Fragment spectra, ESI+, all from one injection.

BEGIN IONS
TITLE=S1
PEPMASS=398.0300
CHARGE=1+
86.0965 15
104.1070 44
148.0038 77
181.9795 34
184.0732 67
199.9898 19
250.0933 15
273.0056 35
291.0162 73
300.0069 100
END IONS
Low-mass fragments fit 104.1070 C5H14NO+, 86.0965 C5H12N+. Possible markers: 104.1070 (choline). Retention time: 19 s.

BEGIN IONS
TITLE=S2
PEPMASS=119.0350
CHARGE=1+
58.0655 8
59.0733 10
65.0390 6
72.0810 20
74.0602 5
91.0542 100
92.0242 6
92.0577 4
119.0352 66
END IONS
Ion formula C5H3N4+; adduct and structure open. Another ion of the same compound would help confirm this. Retention time: 20 s.

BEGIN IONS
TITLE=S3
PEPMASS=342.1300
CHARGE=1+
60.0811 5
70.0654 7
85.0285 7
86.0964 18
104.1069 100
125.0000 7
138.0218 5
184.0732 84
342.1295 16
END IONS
Likely formula C12H24NO8P ([M+H]+, ion C12H25NO8P+). Retention time: 21 s.
Possible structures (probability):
CC(=O)OCC(COP(=O)([O-])OCC[N+](C)(C)C)OC(C)=O as [M+H]+: 0.48
CC(=O)OC(C)C(=O)OCCOP(=O)(O)OCC[N+](C)(C)C as [M+H]+: 0.06
other: 0.46
Peak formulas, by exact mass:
342.1295 C12H25NO8P+ precursor
184.0732 C5H15NO4P+ (loss of C7H10O4)
125.0000 C2H6O4P+
104.1069 C5H14NO+
86.0964 C5H12N+
85.0285 C4H5O2+
70.0654 C4H8N+
60.0811 C3H10N+

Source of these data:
Source: Mus musculus
Mass spectrometer: Q Exactive
Study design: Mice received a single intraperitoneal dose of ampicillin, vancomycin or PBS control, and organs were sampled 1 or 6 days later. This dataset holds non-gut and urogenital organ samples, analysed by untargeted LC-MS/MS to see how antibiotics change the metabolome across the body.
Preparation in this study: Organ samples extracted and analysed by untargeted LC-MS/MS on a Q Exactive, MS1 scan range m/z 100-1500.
Sex: female
Dataset: ABX 3D Mouse Plates 22-28
Accession: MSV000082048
